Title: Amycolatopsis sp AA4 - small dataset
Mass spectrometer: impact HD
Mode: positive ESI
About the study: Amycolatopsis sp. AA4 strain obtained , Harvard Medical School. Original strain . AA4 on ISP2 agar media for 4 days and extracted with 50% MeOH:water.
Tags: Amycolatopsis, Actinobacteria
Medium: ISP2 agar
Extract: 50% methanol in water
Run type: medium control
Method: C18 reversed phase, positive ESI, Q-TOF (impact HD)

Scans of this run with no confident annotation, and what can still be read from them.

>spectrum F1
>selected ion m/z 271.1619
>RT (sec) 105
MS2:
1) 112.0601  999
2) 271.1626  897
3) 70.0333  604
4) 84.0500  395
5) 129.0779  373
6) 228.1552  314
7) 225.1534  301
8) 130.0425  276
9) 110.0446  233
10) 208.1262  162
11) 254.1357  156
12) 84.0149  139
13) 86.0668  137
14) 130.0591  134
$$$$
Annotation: Losses from the precursor: NH3 to 254.1357, HNCO to 228.1552. No formula scored well. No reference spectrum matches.

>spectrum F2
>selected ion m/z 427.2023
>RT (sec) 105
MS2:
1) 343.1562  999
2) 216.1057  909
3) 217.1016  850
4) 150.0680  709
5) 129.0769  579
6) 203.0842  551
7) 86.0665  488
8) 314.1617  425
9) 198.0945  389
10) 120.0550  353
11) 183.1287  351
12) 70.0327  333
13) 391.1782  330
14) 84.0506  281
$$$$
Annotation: Fragments with one fitting formula: 120.0550 C6H6N3+. No formula scored well. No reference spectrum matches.

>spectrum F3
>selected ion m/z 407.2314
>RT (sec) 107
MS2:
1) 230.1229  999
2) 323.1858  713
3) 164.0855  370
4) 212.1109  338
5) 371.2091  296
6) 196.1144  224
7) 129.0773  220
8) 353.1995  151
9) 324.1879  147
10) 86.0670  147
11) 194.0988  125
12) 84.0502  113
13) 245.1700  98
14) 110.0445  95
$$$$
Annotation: Losses from the precursor: 2 H2O to 371.2091, 3 H2O to 353.1995. No formula scored well. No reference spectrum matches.

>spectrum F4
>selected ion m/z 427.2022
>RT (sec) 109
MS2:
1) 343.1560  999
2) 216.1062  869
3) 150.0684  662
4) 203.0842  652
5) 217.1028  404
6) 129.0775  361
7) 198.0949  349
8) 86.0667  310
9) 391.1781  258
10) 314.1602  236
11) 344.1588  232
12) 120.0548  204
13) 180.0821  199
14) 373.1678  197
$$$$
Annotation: Fragments with one fitting formula: 120.0548 C6H6N3+. No formula scored well. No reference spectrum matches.

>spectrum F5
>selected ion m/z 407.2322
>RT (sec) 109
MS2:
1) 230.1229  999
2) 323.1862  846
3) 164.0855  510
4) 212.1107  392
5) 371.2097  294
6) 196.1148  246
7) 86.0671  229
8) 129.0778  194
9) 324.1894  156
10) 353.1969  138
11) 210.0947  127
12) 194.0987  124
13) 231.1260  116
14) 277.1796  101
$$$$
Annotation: Losses from the precursor: 2 H2O to 371.2097. No formula scored well. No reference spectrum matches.

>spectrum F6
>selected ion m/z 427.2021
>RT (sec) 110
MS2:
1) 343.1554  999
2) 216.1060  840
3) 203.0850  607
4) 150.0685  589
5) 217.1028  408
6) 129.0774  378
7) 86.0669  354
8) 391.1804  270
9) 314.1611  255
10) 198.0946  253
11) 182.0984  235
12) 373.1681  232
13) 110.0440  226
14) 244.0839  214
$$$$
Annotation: Losses from the precursor: 2 H2O to 391.1804, 3 H2O to 373.1681. No formula scored well. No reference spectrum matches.

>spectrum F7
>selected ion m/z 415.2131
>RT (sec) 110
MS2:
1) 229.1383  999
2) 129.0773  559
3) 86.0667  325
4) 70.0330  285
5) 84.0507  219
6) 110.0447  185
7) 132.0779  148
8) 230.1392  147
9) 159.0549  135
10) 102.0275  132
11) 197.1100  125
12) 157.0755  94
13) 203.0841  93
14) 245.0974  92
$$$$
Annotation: Fragments with one fitting formula: 157.0755 C10H9N2+. No formula scored well. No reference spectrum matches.

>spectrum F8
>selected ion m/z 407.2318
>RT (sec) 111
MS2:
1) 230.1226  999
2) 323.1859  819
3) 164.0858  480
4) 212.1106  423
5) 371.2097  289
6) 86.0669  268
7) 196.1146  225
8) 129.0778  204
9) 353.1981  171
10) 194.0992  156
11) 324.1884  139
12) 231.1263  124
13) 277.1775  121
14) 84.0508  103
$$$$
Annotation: Losses from the precursor: 2 H2O to 371.2097, 3 H2O to 353.1981. No formula scored well. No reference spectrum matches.

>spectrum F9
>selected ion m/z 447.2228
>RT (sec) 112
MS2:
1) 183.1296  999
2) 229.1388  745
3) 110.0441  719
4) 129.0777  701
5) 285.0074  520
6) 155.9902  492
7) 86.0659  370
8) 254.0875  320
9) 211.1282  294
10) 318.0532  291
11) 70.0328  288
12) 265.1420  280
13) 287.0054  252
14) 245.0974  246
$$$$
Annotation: No formula scored well. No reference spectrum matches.

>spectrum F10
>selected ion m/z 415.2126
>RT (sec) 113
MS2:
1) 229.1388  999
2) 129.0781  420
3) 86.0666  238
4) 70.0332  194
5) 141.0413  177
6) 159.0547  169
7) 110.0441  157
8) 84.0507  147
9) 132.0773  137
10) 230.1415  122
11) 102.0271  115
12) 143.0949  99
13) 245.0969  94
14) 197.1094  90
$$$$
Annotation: No formula scored well. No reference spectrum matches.

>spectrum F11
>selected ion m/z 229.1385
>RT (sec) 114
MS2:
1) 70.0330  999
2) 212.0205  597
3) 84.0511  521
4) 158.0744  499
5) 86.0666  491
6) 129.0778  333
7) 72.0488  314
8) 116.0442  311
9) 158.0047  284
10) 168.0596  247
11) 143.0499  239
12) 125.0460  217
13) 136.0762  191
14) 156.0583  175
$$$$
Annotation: No formula scored well. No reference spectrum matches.

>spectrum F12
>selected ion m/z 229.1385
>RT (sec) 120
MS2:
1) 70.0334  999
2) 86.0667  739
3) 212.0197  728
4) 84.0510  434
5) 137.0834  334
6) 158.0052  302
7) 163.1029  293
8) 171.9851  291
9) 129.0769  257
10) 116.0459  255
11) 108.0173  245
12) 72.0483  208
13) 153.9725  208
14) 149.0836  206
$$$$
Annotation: No formula scored well. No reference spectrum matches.

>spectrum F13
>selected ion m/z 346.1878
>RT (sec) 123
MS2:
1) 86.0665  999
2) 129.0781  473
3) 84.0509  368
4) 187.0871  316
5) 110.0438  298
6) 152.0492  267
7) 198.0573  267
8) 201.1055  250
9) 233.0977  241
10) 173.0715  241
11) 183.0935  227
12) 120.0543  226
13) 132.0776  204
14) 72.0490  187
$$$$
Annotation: No formula scored well. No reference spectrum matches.

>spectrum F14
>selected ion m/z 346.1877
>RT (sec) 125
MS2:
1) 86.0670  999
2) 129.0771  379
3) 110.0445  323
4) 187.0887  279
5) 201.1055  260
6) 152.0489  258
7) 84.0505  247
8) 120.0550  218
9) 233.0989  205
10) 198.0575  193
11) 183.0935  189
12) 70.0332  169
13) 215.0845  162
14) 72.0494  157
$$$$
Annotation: Fragments with one fitting formula: 120.0550 C6H6N3+. No formula scored well. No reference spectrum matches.

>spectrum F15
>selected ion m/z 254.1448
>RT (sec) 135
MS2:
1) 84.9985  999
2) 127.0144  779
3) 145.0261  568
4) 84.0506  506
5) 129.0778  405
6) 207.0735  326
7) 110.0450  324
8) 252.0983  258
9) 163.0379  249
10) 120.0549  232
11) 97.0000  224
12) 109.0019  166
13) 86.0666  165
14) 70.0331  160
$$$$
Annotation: No formula scored well. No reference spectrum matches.

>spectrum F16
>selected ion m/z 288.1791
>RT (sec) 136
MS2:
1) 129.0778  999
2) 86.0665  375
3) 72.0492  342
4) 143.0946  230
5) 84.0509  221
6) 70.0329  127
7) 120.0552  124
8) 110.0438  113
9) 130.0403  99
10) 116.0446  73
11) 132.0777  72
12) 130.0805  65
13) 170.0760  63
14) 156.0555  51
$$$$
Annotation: Probably not a sample metabolite as such: magnesium adduct ion, MgC13H28O5+. (p = 0.64)

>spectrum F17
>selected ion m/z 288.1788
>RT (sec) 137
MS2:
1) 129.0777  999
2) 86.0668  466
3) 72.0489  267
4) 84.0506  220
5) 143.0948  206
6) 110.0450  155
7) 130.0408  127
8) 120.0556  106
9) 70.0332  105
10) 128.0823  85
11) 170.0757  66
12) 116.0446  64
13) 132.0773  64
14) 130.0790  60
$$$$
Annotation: Fragments with one fitting formula: 120.0556 C6H6N3+. No formula scored well. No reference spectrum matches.

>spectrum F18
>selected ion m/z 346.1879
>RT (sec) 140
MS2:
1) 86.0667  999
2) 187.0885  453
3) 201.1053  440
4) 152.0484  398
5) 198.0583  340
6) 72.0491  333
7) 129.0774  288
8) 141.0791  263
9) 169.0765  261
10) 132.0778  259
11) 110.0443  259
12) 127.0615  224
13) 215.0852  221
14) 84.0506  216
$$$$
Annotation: No formula scored well. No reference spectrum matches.

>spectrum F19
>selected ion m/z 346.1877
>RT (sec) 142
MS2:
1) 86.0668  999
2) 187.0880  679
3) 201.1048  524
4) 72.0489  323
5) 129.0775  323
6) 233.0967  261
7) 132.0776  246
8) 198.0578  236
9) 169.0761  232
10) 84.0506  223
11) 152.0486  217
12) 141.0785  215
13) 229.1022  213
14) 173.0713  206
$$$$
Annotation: No formula scored well. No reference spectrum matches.

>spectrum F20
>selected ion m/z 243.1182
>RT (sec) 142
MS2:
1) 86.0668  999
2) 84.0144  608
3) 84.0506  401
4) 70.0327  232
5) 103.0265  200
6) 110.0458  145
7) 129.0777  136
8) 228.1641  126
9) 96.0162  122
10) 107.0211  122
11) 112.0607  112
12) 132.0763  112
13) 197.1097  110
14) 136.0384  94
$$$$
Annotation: No formula scored well. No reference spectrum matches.

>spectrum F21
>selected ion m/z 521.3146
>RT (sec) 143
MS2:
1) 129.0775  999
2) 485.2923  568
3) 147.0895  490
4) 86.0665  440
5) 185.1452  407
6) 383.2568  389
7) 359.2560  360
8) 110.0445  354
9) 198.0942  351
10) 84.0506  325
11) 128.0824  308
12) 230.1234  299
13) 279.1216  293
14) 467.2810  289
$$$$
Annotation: Losses from the precursor: 2 H2O to 485.2923, 3 H2O to 467.2810. No formula scored well. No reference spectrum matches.

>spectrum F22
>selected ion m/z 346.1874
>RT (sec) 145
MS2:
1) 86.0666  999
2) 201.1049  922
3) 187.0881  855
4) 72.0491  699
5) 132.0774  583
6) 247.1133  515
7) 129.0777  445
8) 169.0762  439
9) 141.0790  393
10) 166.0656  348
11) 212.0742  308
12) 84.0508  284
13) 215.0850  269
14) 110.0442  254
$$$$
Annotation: No formula scored well. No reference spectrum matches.

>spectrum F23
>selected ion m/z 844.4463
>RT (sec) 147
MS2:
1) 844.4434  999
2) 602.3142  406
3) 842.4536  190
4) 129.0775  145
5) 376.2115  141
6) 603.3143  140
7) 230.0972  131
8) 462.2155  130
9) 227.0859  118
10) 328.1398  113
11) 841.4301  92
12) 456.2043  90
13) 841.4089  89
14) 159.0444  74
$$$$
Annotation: No formula scored well. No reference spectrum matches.

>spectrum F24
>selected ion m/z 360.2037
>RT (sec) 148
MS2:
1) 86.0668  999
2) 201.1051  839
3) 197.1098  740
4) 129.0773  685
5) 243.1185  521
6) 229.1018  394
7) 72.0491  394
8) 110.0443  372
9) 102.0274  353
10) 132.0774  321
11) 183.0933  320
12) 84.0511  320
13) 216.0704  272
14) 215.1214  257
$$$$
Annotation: No formula scored well. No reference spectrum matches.

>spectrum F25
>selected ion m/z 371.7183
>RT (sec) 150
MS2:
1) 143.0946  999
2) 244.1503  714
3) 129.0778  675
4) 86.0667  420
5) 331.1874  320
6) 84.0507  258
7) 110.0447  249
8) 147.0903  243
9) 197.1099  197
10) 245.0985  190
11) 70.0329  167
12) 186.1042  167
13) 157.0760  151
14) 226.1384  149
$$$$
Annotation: Fragments with one fitting formula: 157.0760 C10H9N2+. No formula scored well. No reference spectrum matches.

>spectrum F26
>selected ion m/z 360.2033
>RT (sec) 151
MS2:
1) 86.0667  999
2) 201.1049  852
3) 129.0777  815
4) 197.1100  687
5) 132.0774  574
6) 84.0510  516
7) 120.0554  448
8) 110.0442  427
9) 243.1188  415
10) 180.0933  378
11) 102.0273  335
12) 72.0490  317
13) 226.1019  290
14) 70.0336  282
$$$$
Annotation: Fragments with one fitting formula: 120.0554 C6H6N3+. No formula scored well. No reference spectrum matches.

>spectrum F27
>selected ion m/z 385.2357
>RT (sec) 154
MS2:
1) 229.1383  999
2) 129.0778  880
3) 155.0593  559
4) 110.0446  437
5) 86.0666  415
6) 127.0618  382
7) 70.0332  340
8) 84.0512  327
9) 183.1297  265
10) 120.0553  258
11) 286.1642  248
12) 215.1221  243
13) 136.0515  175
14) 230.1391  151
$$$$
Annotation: Fragments with one fitting formula: 120.0553 C6H6N3+. No formula scored well. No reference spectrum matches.

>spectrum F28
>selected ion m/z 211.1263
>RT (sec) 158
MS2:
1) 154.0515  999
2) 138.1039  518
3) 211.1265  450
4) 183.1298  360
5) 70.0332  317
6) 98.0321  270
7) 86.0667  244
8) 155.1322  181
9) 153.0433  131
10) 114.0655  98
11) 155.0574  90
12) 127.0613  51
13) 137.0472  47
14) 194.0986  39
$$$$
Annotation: Losses from the precursor: CO to 183.1298. Fragments with one fitting formula: 114.0655 C4H8N3O+. No formula scored well. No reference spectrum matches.

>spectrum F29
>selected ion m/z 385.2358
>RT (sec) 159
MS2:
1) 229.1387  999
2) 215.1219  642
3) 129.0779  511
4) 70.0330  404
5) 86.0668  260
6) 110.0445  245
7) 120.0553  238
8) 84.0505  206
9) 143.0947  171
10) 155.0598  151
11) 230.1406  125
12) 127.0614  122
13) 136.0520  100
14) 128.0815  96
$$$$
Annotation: Fragments with one fitting formula: 128.0815 C5H10N3O+, 120.0553 C6H6N3+. No formula scored well. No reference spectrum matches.
